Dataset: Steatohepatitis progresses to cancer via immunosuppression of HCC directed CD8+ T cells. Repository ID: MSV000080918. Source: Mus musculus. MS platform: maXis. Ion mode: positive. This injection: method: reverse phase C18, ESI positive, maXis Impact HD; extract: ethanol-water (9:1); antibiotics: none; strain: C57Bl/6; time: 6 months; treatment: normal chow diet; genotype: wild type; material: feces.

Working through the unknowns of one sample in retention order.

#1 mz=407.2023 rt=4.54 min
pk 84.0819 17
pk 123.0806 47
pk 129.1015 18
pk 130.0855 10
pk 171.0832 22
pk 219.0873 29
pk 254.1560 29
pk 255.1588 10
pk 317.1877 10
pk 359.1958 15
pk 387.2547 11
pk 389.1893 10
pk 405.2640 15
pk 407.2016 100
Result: Low-mass fragments fit 123.0806 C8H11O+. No formula scored well. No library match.

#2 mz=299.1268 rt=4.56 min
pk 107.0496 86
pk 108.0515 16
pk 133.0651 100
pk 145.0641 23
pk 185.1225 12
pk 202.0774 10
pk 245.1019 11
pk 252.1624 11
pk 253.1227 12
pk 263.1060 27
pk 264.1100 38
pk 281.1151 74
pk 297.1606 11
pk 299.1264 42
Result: [M+H]+ of C18H18O4; best candidate, uncertain: Enterolactone, O=C1OCC(Cc2cccc(O)c2)C1Cc1cccc(O)c1. Class: Furanoid lignans. Estimated probability 0.58.
Assigned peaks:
- m/z 107.0496 C7H7O+
- m/z 133.0651 C9H9O+
- m/z 145.0641 C10H9O+
- m/z 253.1227 C17H17O2+ (loss of CH2O2)
- m/z 263.1060 C18H15O2+ (loss of 2 H2O)
- m/z 281.1151 C18H17O3+ (loss of H2O)
- m/z 299.1264 precursor
Chance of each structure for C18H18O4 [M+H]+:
- Enterolactone, O=C1OCC(Cc2cccc(O)c2)C1Cc1cccc(O)c1, p=0.58
- 3,4-bis[(4-hydroxyphenyl)methyl]oxolan-2-one, O=C1OCC(Cc2ccc(O)cc2)C1Cc1ccc(O)cc1, p=0.07
- not listed, p=0.35

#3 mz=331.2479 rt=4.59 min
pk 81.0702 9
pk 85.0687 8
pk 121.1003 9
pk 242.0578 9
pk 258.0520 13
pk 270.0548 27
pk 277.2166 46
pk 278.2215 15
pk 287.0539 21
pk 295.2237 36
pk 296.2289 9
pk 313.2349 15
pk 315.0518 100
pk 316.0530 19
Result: Ion formula probably C18H35O5+.

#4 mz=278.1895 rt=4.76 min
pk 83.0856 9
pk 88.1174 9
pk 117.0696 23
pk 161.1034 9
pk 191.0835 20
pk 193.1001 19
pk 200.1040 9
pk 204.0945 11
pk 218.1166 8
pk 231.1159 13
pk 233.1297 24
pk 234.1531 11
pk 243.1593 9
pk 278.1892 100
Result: Ion formula C20H24N+; adduct and structure open.

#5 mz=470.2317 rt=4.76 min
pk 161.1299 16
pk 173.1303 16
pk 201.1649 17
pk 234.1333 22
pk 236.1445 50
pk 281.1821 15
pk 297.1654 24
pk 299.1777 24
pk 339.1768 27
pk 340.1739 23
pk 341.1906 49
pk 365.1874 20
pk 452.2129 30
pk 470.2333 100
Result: Precursor loses C5H7NO3 to 341.1906. No formula scored well. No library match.

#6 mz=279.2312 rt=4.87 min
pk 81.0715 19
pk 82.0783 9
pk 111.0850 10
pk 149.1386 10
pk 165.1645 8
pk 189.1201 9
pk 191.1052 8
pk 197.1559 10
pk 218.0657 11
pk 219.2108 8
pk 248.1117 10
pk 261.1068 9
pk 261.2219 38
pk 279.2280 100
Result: Precursor loses H2O to 261.2219, C2H4O2 to 219.2108. Low-mass fragments fit 165.1645 C12H21+. No formula scored well. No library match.

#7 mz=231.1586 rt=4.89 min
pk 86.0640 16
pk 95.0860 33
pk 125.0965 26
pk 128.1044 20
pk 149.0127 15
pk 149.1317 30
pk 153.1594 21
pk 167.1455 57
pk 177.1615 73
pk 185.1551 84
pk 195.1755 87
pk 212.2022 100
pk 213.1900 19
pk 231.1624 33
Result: Low-mass fragments fit 125.0965 C8H13O+, 95.0860 C7H11+. No formula scored well. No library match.

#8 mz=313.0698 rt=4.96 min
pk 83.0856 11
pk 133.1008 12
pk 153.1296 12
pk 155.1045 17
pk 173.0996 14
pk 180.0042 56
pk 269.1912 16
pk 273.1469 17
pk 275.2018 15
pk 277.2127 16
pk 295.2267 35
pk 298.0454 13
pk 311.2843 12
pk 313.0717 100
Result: Ion formula probably C17H13O6+.

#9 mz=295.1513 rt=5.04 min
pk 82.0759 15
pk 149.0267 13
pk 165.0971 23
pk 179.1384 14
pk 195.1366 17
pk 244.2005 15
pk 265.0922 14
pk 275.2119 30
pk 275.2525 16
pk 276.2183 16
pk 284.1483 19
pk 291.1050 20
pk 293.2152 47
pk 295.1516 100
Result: No formula scored well. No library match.

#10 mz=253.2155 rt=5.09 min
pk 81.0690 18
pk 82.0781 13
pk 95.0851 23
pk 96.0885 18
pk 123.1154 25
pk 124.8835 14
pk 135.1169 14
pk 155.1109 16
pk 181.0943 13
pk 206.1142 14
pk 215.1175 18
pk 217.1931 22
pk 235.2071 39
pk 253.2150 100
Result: Ion formula C16H29O2+; adduct and structure open.

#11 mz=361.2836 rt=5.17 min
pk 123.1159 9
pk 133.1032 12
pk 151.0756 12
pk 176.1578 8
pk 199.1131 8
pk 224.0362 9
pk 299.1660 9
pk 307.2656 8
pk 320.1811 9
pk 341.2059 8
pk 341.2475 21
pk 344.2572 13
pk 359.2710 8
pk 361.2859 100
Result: Ion formula probably C22H37N2O2+. This scan alone may not settle the call.

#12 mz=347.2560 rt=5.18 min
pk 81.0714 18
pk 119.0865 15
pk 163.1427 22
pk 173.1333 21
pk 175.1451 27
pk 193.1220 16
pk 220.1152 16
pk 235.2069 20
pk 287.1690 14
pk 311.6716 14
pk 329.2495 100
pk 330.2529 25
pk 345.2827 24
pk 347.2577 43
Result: Ion formula C22H35O3+; adduct and structure open. This scan alone may not settle the call.

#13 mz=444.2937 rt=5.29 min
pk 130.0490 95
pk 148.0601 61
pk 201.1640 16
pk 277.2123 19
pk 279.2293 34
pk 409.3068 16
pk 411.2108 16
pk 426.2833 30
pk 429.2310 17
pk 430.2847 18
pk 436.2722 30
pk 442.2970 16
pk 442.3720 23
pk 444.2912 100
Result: Precursor loses H2O to 426.2833. Low-mass fragments fit 130.0490 C5H8NO3+. No formula scored well. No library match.

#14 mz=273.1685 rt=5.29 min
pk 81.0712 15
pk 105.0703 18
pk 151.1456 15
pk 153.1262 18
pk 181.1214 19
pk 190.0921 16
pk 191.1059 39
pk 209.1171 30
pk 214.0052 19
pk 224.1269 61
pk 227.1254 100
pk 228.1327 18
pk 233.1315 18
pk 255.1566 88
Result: Ion C14H25O5+, likely [M+H]+ of C14H24O5; structure open. Some main peaks are unassigned, so the spectrum may be mixed.

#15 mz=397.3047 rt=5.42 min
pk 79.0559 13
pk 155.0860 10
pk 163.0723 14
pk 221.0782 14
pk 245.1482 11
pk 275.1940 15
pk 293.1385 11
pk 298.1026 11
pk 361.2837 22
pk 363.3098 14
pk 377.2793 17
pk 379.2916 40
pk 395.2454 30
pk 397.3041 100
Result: Ion formula probably C22H41N2O4+. This spectrum alone may not be enough to confirm it.

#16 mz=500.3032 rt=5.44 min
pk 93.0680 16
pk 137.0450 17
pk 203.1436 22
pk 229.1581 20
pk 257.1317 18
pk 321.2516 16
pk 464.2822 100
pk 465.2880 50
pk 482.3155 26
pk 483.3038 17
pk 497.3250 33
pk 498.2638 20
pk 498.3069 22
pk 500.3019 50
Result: Ion formula probably C26H46NO6S+.

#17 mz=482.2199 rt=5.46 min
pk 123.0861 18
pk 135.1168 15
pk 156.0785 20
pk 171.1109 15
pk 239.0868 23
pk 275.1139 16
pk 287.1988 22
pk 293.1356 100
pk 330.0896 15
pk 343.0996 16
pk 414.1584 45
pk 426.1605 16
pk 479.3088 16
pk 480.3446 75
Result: Precursor loses C5H8 to 414.1584. Low-mass fragments fit 135.1168 C10H15+. No formula scored well. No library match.

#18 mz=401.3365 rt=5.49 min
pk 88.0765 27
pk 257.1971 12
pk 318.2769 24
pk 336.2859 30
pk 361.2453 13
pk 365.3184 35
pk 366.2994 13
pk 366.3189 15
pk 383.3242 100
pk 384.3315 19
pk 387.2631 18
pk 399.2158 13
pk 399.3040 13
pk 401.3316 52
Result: Precursor loses H2O + NH3 to 366.2994. Low-mass fragments fit 88.0765 C4H10NO+. No formula scored well. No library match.

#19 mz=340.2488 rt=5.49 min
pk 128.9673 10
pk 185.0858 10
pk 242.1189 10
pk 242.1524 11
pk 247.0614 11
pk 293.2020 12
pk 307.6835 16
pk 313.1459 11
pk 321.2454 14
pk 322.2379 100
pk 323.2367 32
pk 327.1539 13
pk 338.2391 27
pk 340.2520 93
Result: Precursor loses H2O to 322.2379. No formula scored well. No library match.

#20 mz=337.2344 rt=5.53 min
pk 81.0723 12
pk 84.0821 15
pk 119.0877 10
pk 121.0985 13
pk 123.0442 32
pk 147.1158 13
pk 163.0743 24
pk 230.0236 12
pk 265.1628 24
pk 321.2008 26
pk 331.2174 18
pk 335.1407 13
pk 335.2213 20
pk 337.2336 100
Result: Low-mass fragments fit 147.1158 C11H15+, 123.0442 C7H7O2+. No formula scored well. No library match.

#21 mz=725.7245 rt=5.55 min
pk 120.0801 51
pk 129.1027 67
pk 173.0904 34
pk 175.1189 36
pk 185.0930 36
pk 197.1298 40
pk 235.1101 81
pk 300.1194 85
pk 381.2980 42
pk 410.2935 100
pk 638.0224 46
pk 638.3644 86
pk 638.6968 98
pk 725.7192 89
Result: Low-mass fragments fit 129.1027 C6H13N2O+, 120.0801 C8H10N+. Possible markers: 120.0801 (phenylalanine immonium). No formula scored well. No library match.

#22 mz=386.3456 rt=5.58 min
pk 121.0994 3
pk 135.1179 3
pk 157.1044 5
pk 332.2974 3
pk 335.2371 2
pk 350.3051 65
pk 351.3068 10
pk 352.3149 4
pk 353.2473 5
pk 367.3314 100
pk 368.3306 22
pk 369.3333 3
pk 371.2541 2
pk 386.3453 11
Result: Ion formula probably C22H45N2O3+. What was isolated is the M+1 isotope of that ion. Estimated probability 0.77.

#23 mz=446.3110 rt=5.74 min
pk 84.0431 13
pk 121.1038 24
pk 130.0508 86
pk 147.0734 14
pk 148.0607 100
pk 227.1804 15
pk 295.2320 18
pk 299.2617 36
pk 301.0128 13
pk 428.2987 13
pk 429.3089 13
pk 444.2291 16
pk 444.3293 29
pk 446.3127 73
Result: Ion formula probably C23H44NO7+.

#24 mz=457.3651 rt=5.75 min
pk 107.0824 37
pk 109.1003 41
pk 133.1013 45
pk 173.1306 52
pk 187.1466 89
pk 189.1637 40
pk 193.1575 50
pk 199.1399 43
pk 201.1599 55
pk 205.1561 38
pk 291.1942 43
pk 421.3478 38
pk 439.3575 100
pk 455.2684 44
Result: Ion formula C30H49O3+; adduct and structure open.

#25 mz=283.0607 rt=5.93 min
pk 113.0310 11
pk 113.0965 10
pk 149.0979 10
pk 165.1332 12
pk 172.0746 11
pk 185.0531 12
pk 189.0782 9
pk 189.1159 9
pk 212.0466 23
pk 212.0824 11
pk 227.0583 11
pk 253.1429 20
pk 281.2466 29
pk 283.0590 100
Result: No formula scored well. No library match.

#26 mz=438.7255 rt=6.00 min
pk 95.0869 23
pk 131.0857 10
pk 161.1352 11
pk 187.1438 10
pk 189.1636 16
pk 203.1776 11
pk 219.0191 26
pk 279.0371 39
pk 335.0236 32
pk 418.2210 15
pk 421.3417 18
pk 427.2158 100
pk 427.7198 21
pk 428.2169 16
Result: Low-mass fragments fit 131.0857 C10H11+. No formula scored well. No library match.

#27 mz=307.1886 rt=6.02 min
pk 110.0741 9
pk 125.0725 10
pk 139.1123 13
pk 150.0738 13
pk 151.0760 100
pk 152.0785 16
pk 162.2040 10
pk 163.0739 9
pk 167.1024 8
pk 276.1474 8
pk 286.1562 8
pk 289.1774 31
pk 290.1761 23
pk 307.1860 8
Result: Ion formula probably C18H27O4+. Estimated probability 0.50.
Assigned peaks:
- m/z 139.1123 C9H15O+
- m/z 151.0760 C9H11O2+
Chance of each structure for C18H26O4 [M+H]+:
- 5'-Carboxy-gamma-chromanol, Cc1c(O)cc2c(c1C)OC(C)(CCCC(C)C(=O)O)CC2, p=0.14
- not listed, p=0.86

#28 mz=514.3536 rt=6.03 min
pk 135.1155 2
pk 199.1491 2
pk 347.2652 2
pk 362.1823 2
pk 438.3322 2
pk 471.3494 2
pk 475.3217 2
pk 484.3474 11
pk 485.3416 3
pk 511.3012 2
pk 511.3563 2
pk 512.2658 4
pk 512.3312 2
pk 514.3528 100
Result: Precursor loses HNCO to 471.3494. No formula scored well. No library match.

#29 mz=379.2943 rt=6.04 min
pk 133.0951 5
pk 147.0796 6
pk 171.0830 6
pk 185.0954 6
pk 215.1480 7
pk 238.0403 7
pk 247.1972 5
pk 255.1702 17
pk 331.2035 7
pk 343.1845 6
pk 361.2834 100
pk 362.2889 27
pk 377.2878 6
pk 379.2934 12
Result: Ion formula probably C22H39N2O3+. Estimated probability 0.81.
Assigned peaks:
- m/z 147.0796 C10H11O+
- m/z 185.0954 C13H13O+
- m/z 255.1702 C13H23N2O3+
- m/z 361.2834 C22H37N2O2+ (loss of H2O)
- m/z 379.2934 precursor
